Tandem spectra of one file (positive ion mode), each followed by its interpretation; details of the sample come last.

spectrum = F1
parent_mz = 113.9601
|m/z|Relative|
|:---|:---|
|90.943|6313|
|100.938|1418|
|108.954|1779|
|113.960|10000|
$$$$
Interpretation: Reads as inorganic or metal-containing ion. Confidence 0.80. RT = 455 s

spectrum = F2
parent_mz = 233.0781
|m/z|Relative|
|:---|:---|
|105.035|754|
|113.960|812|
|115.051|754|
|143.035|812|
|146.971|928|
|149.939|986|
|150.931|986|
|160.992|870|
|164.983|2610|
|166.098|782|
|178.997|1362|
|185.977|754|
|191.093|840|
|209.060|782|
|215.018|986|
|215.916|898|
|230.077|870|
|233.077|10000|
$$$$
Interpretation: Tentative composition C11H14NaO4+. The call may need more than this one scan. RT = 456 s

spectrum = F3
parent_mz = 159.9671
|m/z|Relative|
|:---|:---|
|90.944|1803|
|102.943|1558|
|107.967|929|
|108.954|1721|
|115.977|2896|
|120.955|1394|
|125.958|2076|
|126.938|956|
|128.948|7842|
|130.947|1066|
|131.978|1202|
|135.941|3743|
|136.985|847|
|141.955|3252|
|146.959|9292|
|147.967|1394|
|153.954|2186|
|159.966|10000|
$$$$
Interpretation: Reads as inorganic or metal-containing ion. Confidence 0.80. RT = 458 s

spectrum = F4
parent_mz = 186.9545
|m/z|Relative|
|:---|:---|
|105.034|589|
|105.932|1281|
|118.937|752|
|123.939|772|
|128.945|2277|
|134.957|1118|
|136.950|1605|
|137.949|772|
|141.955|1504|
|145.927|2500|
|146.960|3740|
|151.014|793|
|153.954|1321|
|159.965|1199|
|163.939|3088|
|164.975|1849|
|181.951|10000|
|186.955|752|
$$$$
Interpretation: Reads as inorganic or metal-containing ion. Confidence 0.80. RT = 458 s

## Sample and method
Source: Homo sapiens
Acquired on: maXis
Study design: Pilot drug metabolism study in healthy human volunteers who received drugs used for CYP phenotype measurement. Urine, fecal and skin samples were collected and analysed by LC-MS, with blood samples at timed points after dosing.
Material: skin
Clinical group: healthy
Data set: DrugMetabolism
